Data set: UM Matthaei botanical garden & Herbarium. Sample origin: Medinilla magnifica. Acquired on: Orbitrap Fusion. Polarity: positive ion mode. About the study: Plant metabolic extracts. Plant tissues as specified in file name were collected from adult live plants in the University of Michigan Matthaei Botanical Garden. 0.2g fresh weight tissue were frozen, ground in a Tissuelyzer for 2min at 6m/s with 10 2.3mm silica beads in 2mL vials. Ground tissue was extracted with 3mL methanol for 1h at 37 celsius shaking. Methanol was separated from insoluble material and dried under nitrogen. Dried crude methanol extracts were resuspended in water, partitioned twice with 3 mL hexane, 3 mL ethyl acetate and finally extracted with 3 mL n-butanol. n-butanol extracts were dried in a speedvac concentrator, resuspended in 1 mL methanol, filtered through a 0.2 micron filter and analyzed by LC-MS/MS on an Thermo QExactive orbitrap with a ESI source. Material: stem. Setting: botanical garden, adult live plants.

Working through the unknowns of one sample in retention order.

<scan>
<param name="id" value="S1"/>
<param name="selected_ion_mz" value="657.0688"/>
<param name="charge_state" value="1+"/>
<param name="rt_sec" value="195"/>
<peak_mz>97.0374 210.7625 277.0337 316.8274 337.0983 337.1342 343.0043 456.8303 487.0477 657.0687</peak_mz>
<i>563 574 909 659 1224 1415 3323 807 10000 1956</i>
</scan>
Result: Tentatively Corilagin, O=C(OC1OC2COC(=O)c3cc(O)c(O)c(O)c3-c3c(cc(O)c(O)c3O)C(=O)OC(C2O)C1O)c1cc(O)c(O)c(O)c1 or a related isomer (C27H22O18, [M+Na]+). Class: Tannins. Confidence 0.61.
Possible structures for C27H22O18 [M+Na]+ (probability): Corilagin, O=C(OC1OC2COC(=O)c3cc(O)c(O)c(O)c3-c3c(cc(O)c(O)c3O)C(=O)OC(C2O)C1O)c1cc(O)c(O)c(O)c1, p=61%; Strictinin, O=C(OC1OC2COC(=O)c3cc(O)c(O)c(O)c3-c3c(cc(O)c(O)c3O)C(=O)OC2C(O)C1O)c1cc(O)c(O)c(O)c1, p=10%; sanguiin h4, O=C(OC1OC(CO)C(O)C2OC(=O)c3cc(O)c(O)c(O)c3-c3c(cc(O)c(O)c3O)C(=O)OC12)c1cc(O)c(O)c(O)c1, p=4%; none of these, p=25%
Assigned peaks: 657.0687 precursor; 487.0477 C20H16NaO13+; 277.0337 C13H9O7+

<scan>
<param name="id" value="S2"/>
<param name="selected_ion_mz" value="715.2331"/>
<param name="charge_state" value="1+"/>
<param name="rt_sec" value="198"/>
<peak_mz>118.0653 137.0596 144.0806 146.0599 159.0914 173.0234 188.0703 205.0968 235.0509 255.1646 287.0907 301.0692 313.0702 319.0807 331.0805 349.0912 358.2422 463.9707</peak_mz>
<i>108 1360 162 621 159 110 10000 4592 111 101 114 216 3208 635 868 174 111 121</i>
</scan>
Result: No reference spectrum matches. Formula candidates: C32H40N2NaO15+, score 0.16.

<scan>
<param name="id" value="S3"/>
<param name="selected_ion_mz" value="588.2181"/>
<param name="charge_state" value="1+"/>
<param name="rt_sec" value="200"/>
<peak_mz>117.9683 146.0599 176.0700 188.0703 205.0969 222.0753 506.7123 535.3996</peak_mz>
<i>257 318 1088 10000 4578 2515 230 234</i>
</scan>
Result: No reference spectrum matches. Formula candidates: C24H40NNaO12P+, score 0.77. If right, neutral C24H40NO12P, [M+Na]+. Assuming C24H40NNaO12P+: assigned ions: 222.0753 C11H12NO4+, 205.0969 C7H19NaO3P+, 188.0703 C11H10NO2+, 176.0700 C10H10NO2+.

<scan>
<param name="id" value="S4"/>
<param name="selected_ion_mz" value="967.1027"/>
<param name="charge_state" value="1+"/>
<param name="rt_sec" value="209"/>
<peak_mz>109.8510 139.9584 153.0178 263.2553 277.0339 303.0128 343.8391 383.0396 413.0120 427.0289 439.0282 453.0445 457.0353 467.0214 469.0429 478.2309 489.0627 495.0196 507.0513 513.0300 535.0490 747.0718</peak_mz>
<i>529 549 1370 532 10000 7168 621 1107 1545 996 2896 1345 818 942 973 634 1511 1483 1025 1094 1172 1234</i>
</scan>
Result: Ion formula probably C42H31O27+. Confidence 0.53.
Possible structures for C42H30O27 [M+H]+ (probability): COC(=O)C1(O)C(=O)C2=C3C(=O)OC(C2O)C(C2OC(=O)c4cc(O)c(O)c(O)c4-c4c(cc(O)c(O)c4O)C(=O)OCC2OC(=O)c2cc(O)c(O)c(O)c2)OC(=O)c2cc(O)c(O)c(O)c2C31, p=17%; none of these, p=83%
Assigned peaks: 535.0490 C26H15O13+; 513.0300 C23H13O14+; 469.0429 C22H13O12+; 453.0445 C22H13O11+; 439.0282 C21H11O11+; 427.0289 C20H11O11+; 383.0396 C19H11O9+; 277.0339 C13H9O7+; 153.0178 C7H5O4+

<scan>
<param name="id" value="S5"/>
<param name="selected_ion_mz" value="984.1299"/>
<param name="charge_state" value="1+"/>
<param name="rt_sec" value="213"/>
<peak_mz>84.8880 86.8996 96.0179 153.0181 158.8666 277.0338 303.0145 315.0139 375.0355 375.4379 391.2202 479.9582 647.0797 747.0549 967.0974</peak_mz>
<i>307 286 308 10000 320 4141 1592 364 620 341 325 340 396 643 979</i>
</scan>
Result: Ion formula probably C42H34NO27+. Confidence 0.55.
Assigned peaks: 747.0549 C27H23O25+; 375.0355 C17H11O10+; 277.0338 C13H9O7+; 153.0181 C7H5O4+

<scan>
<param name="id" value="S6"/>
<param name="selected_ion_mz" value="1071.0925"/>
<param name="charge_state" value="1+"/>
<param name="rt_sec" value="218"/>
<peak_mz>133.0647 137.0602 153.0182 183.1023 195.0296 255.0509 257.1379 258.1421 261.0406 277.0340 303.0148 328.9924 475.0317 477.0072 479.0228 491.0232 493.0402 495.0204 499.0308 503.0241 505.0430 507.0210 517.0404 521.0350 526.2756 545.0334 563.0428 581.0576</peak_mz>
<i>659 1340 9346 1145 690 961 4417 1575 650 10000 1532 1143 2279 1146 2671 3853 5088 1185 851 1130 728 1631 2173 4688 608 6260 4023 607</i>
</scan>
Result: Ion formula probably C48H31O29+. Class: Tannins. Confidence 0.71.
Assigned peaks: 505.0430 C25H13O12+; 493.0402 C24H13O12+; 277.0340 C13H9O7+; 261.0406 C13H9O6+; 255.0509 C11H11O7+; 195.0296 C9H7O5+; 153.0182 C7H5O4+; 137.0602 C8H9O2+; 133.0647 C9H9O+

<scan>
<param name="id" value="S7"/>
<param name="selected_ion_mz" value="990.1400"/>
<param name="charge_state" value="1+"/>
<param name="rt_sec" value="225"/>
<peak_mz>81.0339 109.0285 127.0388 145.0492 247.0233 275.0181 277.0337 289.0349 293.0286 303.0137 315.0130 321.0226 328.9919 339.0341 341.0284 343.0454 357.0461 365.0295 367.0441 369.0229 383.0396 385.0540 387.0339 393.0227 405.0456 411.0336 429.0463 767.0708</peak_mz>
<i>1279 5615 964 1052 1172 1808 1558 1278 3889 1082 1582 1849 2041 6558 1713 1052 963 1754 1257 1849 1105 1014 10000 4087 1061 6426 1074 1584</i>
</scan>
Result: Tentatively O=C(O)CC(C(=O)OC1C2COC(=O)c3cc(O)c(O)c(O)c3-c3c(cc(O)c(O)c3O)C(=O)OC1C(O)C(OC(=O)c1cc(O)c(O)c(O)c1)O2)C1c2c(cc(O)c(O)c2O)C(=O)OC1C(=O)O or a related isomer (C41H32O28, [M+NH4]+). Class: Tannins. Confidence 0.51.
Possible structures for C41H32O28 [M+NH4]+ (probability): O=C(O)CC(C(=O)OC1C2COC(=O)c3cc(O)c(O)c(O)c3-c3c(cc(O)c(O)c3O)C(=O)OC1C(O)C(OC(=O)c1cc(O)c(O)c(O)c1)O2)C1c2c(cc(O)c(O)c2O)C(=O)OC1C(=O)O, p=10%; O=C(O)CC(C(=O)OC1C2COC(=O)c3cc(O)c(O)c(O)c3-c3c(cc(O)c(O)c3O)C(=O)OC1C(O)C(OC(=O)c1cc(O)c(O)c(O)c1)O2)C1c2c(C(=O)O)cc(O)c(O)c2OC(=O)C1O, p=6%; none of these, p=84%
Assigned peaks: 767.0708 C34H23O21+; 429.0463 C20H13O11+; 411.0336 C20H11O10+; 405.0456 C18H13O11+; 387.0339 C18H11O10+; 385.0540 C19H13O9+; 383.0396 C19H11O9+; 367.0441 C19H11O8+; 357.0461 C14H13O11+; 343.0454 C17H11O8+; 341.0284 C17H9O8+; 339.0341 C14H11O10+; 293.0286 C13H9O8+; 289.0349 C14H9O7+; 277.0337 C13H9O7+; 275.0181 C13H7O7+; 247.0233 C12H7O6+; 145.0492 C6H9O4+; 127.0388 C6H7O3+; 109.0285 C6H5O2+; 81.0339 C5H5O+

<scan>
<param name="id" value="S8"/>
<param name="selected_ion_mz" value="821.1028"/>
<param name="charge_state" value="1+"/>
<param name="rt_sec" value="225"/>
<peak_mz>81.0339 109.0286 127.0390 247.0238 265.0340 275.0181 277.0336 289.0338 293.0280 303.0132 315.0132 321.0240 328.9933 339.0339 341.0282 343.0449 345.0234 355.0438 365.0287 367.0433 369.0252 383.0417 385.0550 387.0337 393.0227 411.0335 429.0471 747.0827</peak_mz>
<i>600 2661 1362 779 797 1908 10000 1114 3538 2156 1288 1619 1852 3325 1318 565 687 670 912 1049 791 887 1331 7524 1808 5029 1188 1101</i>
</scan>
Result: Likely formula C34H28O24 ([M+H]+, ion C34H29O24+). Class: Tannins. Confidence 0.81.
Assigned peaks: 429.0471 C20H13O11+; 411.0335 C20H11O10+; 387.0337 C18H11O10+; 385.0550 C19H13O9+; 383.0417 C19H11O9+; 367.0433 C19H11O8+; 355.0438 C18H11O8+; 345.0234 C16H9O9+; 343.0449 C17H11O8+; 341.0282 C17H9O8+; 339.0339 C14H11O10+; 321.0240 C14H9O9+; 293.0280 C13H9O8+; 289.0338 C14H9O7+; 277.0336 C13H9O7+; 275.0181 C13H7O7+; 265.0340 C12H9O7+; 247.0238 C12H7O6+; 127.0390 C6H7O3+; 109.0286 C6H5O2+; 81.0339 C5H5O+

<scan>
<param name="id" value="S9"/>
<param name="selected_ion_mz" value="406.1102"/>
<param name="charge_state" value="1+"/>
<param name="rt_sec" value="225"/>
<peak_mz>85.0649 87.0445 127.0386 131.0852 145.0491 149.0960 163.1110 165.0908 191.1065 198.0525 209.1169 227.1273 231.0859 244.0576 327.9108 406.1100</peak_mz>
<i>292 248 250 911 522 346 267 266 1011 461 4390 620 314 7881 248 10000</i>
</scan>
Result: Ion formula probably C17H21NNaO9+. This ion alone may not settle the call. Confidence 0.54.
Assigned peaks: 406.1100 precursor; 244.0576 C11H11NNaO4+; 227.1273 C12H19O4+; 209.1169 C12H17O3+; 198.0525 C10H9NNaO2+; 191.1065 C12H15O2+; 149.0960 C10H13O+; 145.0491 C6H9O4+; 131.0852 C10H11+

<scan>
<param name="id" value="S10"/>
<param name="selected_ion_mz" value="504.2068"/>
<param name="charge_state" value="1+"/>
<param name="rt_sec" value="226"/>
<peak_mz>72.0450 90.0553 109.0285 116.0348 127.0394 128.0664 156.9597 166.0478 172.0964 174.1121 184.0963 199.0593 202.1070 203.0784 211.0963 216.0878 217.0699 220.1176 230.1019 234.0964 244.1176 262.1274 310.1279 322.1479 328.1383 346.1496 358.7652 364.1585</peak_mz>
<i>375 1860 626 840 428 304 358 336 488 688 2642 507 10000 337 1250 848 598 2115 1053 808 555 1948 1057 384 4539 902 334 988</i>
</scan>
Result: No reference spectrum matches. Formula candidates: C22H34NO12+, score 0.87. Assuming C22H34NO12+: main product ions: 346.1496 C15H24NO8+, 328.1383 C15H22NO7+, 310.1279 C15H20NO6+, 262.1274 C11H20NO6+, 244.1176 C11H18NO5+, 234.0964 C9H16NO6+, 230.1019 C10H16NO5+, 220.1176 C9H18NO5+, 217.0699 C9H13O6+, 216.0878 C9H14NO5+, 211.0963 C11H15O4+, 202.1070 C9H16NO4+, 199.0593 C9H11O5+, 184.0963 C9H14NO3+, 174.1121 C8H16NO3+, 172.0964 C8H14NO3+, 127.0394 C6H7O3+, 109.0285 C6H5O2+.

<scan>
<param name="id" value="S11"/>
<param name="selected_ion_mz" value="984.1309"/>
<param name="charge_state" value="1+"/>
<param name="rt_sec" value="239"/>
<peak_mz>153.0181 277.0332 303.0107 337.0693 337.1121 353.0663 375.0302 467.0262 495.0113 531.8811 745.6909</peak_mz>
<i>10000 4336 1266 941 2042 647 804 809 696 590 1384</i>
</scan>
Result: Ion formula probably C42H34NO27+. Class: Tannins. Confidence 0.55.
Assigned peaks: 495.0113 C12H15O21+; 353.0663 C19H13O7+; 337.0693 C19H13O6+; 277.0332 C13H9O7+; 153.0181 C7H5O4+

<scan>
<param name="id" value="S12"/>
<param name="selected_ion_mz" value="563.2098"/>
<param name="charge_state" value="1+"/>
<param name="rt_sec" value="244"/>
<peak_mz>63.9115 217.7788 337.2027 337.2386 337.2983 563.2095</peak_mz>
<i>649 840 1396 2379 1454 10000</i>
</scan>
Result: Ion formula probably C26H36NaO12+. This scan alone may not settle the call. Confidence 0.72.
Assigned peaks: 563.2095 precursor; 337.2386 C20H33O4+; 337.2027 C19H29O5+

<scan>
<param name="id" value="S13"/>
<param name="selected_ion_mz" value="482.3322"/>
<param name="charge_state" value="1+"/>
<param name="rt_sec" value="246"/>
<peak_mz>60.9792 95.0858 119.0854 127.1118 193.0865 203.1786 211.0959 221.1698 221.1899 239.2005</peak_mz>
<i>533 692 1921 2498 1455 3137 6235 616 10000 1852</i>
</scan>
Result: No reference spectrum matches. Formula candidates: C23H48NO9+, score 0.86; C27H48NO4S+, score 0.11. If right, neutral C23H44O9, [M+NH4]+. Assuming C23H48NO9+: main product ions: 239.2005 C15H27O2+, 221.1899 C15H25O+, 211.0959 C11H15O4+, 203.1786 C15H23+, 193.0865 C11H13O3+, 127.1118 C8H15O+, 119.0854 C9H11+, 95.0858 C7H11+.

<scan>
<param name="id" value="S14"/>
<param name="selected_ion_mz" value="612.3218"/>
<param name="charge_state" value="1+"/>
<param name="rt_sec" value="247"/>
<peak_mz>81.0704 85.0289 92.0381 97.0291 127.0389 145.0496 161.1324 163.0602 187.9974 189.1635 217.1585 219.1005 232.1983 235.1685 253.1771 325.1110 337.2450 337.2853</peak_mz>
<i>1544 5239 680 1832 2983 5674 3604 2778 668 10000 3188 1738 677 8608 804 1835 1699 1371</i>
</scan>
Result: Likely formula C27H46O14 ([M+NH4]+, ion C27H50NO14+). Confidence 0.72.
Assigned peaks: 325.1110 C22H15NO2+•; 235.1685 C15H23O2+; 217.1585 C15H21O+; 189.1635 C14H21+; 163.0602 C6H11O5+; 161.1324 C12H17+; 145.0496 C6H9O4+; 127.0389 C6H7O3+; 97.0291 C5H5O2+; 85.0289 C4H5O2+; 81.0704 C6H9+

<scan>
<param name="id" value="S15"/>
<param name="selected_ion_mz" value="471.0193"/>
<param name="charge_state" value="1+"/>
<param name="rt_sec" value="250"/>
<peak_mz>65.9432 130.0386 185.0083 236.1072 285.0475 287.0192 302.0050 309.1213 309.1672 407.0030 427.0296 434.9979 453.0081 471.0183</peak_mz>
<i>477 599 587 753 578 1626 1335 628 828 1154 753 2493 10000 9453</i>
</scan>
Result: Likely formula C21H10O13 ([M+H]+, ion C21H11O13+). Class: Tannins. Confidence 0.96.
Possible structures for C21H10O13 [M+H]+ (probability): Valoneic acid dilactone, O=C(O)c1cc(O)c(O)c(O)c1Oc1cc2c(=O)oc3c(O)c(O)cc4c(=O)oc(c1O)c2c34, p=13%; none of these, p=87%
Assigned peaks: 471.0183 precursor; 427.0296 C20H11O11+ (loss of CO2)

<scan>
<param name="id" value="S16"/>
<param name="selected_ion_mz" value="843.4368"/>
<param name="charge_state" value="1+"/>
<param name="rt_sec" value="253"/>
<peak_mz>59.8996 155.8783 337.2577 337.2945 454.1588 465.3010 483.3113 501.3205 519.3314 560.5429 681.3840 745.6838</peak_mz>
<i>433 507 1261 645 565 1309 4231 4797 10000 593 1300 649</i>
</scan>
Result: Likely formula C42H66O17 ([M+H]+, ion C42H67O17+). Confidence 0.80.
Assigned peaks: 681.3840 C36H57O12+; 519.3314 C30H47O7+; 501.3205 C30H45O6+; 483.3113 C30H43O5+; 465.3010 C30H41O4+; 337.2577 C17H37O6+

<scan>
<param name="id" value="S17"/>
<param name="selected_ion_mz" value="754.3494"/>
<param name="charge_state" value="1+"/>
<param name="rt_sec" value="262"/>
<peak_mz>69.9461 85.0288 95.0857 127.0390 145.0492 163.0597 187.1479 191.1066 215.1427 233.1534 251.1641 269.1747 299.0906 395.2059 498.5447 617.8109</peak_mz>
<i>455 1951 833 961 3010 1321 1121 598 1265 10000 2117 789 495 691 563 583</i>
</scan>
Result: Ion formula probably C33H56NO18+. Class: Prenol lipids. Confidence 0.61.
Assigned peaks: 395.2059 C21H31O7+; 299.0906 C17H15O5+; 269.1747 C15H25O4+; 251.1641 C15H23O3+; 233.1534 C15H21O2+; 215.1427 C15H19O+; 191.1066 C12H15O2+; 187.1479 C14H19+; 163.0597 C6H11O5+; 145.0492 C6H9O4+; 127.0390 C6H7O3+; 95.0857 C7H11+; 85.0288 C4H5O2+

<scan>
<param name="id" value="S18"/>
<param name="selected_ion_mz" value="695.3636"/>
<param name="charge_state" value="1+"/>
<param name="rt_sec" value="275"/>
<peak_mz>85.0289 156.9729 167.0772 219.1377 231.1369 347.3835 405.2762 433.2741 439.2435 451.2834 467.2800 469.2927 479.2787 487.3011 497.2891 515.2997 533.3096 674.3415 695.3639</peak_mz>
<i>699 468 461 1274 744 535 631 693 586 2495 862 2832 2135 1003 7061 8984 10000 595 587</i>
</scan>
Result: Likely formula C36H54O13 ([M+H]+, ion C36H55O13+). Confidence 0.75.
Assigned peaks: 695.3639 precursor; 533.3096 C30H45O8+; 515.2997 C30H43O7+; 497.2891 C30H41O6+; 467.2800 C29H39O5+; 451.2834 C29H39O4+; 219.1377 C14H19O2+; 85.0289 C4H5O2+

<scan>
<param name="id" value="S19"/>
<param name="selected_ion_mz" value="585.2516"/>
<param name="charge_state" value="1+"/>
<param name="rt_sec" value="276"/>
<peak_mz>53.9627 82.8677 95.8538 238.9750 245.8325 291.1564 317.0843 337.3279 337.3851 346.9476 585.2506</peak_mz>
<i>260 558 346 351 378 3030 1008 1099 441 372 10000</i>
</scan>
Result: Ion formula probably C26H42NaO13+. Confidence 0.89.
Assigned peaks: 585.2506 precursor; 317.0843 C11H18NaO9+; 291.1564 C15H24NaO4+
